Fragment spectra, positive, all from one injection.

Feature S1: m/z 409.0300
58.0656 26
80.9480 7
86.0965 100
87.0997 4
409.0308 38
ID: Small ions: 86.0965 C5H12N+, 58.0656 C3H8N+. Possible markers: 86.0965 (leucine or isoleucine immonium). tR 17 s.

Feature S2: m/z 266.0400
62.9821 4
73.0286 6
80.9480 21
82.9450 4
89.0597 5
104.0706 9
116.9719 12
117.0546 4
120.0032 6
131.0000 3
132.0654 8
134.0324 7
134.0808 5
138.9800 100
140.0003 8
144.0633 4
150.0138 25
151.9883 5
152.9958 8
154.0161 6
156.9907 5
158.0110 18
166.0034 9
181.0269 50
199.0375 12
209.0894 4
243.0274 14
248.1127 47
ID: Small ions: 73.0286 C3H5O2+. tR 19 s.

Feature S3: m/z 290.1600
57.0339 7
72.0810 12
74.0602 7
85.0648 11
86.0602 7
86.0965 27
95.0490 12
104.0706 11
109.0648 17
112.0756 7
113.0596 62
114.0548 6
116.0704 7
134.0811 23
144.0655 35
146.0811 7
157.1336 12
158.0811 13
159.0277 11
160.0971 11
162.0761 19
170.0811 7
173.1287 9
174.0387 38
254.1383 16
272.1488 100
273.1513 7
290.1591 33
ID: Tentative composition C13H24NO6+. tR 25 s.
Annotated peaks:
  57.0339 C3H5O+
  72.0810 C4H10N+
  74.0602 C3H8NO+
  85.0648 C5H9O+
  86.0602 C4H8NO+
  86.0965 C5H12N+
  95.0490 C6H7O+ (C7H17NO5 lost)
  104.0706 C4H10NO2+ (C9H14O4 lost)
  109.0648 C7H9O+ (C6H15NO5 lost)
  112.0756 C6H10NO+ (C7H14O5 lost)
  113.0596 C6H9O2+ (C7H15NO4 lost)
  114.0548 C5H8NO2+ (C8H16O4 lost)
  116.0704 C5H10NO2+ (C8H14O4 lost)
  134.0811 C5H12NO3+ (C8H12O3 lost)
  144.0655 C6H10NO3+ (C7H14O3 lost)
  146.0811 C6H12NO3+ (C7H12O3 lost)
  158.0811 C7H12NO3+ (C6H12O3 lost)
  160.0971 C7H14NO3+ (C6H10O3 lost)
  162.0761 C6H12NO4+ (C7H12O2 lost)
  170.0811 C8H12NO3+ (C5H12O3 lost)
  254.1383 C13H20NO4+ (2 H2O lost)
  272.1488 C13H22NO5+ (H2O lost)
  290.1591 C13H24NO6+ (precursor)

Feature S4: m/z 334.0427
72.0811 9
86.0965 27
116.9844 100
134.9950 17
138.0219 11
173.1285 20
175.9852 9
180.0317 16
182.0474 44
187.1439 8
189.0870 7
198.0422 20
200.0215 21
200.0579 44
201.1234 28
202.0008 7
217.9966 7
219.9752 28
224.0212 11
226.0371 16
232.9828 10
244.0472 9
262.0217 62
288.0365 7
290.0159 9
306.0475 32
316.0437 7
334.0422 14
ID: Mass differences fit CO to 306.0475. Candidate ion formulas, none certain: C10H13N3O8P+ (90% of fragment height); C11H13ClN3O7+ (90% of fragment height). The first would be C10H12N3O8P as [M+H]+. Assuming C10H13N3O8P+: fragment formulas: 306.0475 C9H13N3O7P+, 290.0159 C8H9N3O7P+, 288.0365 C9H11N3O6P+, 262.0217 C7H9N3O6P+, 244.0472 C8H11N3O4P+, 226.0371 C8H9N3O3P+, 224.0212 C8H7N3O3P+, 219.9752 C4H3N3O6P+, 217.9966 C5H5N3O5P+, 202.0008 C5H5N3O4P+, 200.0215 C6H7N3O3P+, 189.0870 C7H13N2O4+, 175.9852 C3H3N3O4P+, 134.9950 C2H4N2O3P+, 72.0811 C4H10N+. tR 26 s.

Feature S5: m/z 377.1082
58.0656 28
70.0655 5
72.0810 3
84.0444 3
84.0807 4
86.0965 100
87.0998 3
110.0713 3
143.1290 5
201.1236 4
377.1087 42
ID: Candidate ion formulas, none certain: C16H17N4O7+ (95% of fragment height). The first would be C16H16N4O7 as [M+H]+. Assuming C16H17N4O7+: fragment formulas: 84.0807 C5H10N+, 70.0655 C4H8N+, 58.0656 C3H8N+. tR 32 s.

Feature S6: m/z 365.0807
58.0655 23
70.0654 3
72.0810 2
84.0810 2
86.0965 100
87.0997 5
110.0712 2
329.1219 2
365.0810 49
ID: Small ions: 86.0965 C5H12N+, 58.0655 C3H8N+. Possible markers: 86.0965 (leucine or isoleucine immonium). Candidate ion formulas, none certain: C12H17N2O11+ (80% of fragment height). tR 33 s.

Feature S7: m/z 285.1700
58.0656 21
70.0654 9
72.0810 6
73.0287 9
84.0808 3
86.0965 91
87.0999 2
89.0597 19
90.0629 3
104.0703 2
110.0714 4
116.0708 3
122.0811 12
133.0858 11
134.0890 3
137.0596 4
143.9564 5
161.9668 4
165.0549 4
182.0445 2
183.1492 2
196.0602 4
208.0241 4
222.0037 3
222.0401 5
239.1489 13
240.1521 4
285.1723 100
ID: Small ions: 122.0811 C4H12NO3+, 89.0597 C4H9O2+, 86.0965 C5H12N+, 73.0287 C3H5O2+, 72.0810 C4H10N+, 70.0654 C4H8N+, 58.0656 C3H8N+. Possible markers: 89.0597 (polyethylene glycol unit), 86.0965 (leucine or isoleucine immonium). tR 33 s.

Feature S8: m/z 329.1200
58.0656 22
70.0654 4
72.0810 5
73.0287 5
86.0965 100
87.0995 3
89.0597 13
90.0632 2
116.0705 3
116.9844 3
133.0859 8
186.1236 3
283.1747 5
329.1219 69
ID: Small ions: 89.0597 C4H9O2+, 86.0965 C5H12N+, 73.0287 C3H5O2+, 72.0810 C4H10N+, 58.0656 C3H8N+. Possible markers: 86.0965 (leucine or isoleucine immonium). tR 33 s.

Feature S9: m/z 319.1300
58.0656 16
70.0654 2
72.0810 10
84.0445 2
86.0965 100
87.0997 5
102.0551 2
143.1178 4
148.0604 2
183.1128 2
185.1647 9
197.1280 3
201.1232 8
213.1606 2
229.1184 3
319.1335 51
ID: Small ions: 86.0965 C5H12N+, 72.0810 C4H10N+, 58.0656 C3H8N+. Possible markers: 86.0965 (leucine or isoleucine immonium). tR 35 s.

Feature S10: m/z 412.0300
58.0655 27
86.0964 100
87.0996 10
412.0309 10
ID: Small ions: 86.0964 C5H12N+, 58.0655 C3H8N+. Possible markers: 86.0964 (leucine or isoleucine immonium). tR 39 s.

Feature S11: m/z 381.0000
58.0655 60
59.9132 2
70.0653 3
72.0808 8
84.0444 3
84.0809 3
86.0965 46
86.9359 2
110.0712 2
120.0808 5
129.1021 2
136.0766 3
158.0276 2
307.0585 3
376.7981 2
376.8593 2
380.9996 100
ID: Small ions: 120.0808 C8H10N+, 86.0965 C5H12N+, 72.0808 C4H10N+, 58.0655 C3H8N+. Possible markers: 86.0965 (leucine or isoleucine immonium). Candidate ion formulas, none certain: C14H14BrN4O2S+ (81% of fragment height); C16H15BrClN2O2+ (74% of fragment height). tR 42 s.

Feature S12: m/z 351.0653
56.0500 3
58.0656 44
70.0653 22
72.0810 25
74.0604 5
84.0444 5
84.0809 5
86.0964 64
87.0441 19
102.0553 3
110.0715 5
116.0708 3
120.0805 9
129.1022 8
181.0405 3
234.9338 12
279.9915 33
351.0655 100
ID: Small ions: 120.0805 C8H10N+, 87.0441 C4H7O2+, 86.0964 C5H12N+, 84.0809 C5H10N+, 84.0444 C4H6NO+, 74.0604 C3H8NO+, 72.0810 C4H10N+, 70.0653 C4H8N+, 58.0656 C3H8N+. Possible markers: 86.0964 (leucine or isoleucine immonium), 70.0653 (proline immonium). Candidate ion formulas, none certain: C17H17Cl2N2O2+ (96% of fragment height). tR 42 s.

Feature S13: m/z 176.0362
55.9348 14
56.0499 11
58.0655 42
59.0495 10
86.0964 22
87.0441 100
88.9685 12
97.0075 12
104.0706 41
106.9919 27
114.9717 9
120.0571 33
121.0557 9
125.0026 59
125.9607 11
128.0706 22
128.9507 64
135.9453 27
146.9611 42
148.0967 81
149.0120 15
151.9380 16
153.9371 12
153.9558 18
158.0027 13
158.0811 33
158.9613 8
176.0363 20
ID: Small ions: 104.0706 C4H10NO2+, 87.0441 C4H7O2+, 59.0495 C3H7O+, 58.0655 C3H8N+, 56.0499 C3H6N+. tR 43 s.

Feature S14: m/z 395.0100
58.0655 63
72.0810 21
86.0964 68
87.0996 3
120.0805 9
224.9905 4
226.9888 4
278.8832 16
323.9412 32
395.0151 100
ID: Small ions: 120.0805 C8H10N+, 86.0964 C5H12N+, 72.0810 C4H10N+, 58.0655 C3H8N+. Possible markers: 86.0964 (leucine or isoleucine immonium). tR 51 s.

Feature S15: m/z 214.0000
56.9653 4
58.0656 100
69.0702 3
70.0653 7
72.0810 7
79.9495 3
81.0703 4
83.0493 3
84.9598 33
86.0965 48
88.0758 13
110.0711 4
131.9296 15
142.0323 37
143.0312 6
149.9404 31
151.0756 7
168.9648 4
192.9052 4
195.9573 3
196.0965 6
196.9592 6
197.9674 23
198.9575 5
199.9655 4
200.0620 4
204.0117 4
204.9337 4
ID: Unknown. tR 60 s.

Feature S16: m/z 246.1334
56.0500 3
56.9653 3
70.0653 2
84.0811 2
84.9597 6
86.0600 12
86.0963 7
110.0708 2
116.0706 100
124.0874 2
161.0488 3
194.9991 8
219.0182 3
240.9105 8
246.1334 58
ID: Ion C11H20NO5+, likely [M+H]+ of C11H19NO5; structure open. A better scan would help confirm this. tR 61 s.
Annotated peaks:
  86.0600 C4H8NO+ (C7H12O4 lost)
  86.0963 C5H12N+ (C6H8O5 lost)
  116.0706 C5H10NO2+ (C6H10O3 lost)
  246.1334 C11H20NO5+ (precursor)

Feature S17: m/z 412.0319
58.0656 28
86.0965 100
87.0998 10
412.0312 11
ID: Small ions: 86.0965 C5H12N+, 58.0656 C3H8N+. Possible markers: 86.0965 (leucine or isoleucine immonium). Candidate ion formulas, none certain: C16H14NO10S+ (79% of fragment height). tR 62 s.

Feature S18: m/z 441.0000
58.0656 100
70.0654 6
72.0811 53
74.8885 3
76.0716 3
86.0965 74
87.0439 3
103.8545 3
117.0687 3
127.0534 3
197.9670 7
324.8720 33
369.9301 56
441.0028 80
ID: Small ions: 86.0965 C5H12N+, 72.0811 C4H10N+, 70.0654 C4H8N+, 58.0656 C3H8N+. Possible markers: 86.0965 (leucine or isoleucine immonium). tR 64 s.

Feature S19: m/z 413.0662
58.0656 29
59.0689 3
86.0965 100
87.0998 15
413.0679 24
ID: Small ions: 86.0965 C5H12N+, 58.0656 C3H8N+. Possible markers: 86.0965 (leucine or isoleucine immonium). Candidate ion formulas, none certain: C12H17N2O14+ (71% of fragment height). tR 65 s.

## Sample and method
Source given for the study: environmental samples
Acquired on: Q Exactive
Preparation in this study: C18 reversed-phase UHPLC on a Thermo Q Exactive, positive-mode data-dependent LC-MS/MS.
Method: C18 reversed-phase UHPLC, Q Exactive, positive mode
Title: EMP 500 Metabolomics
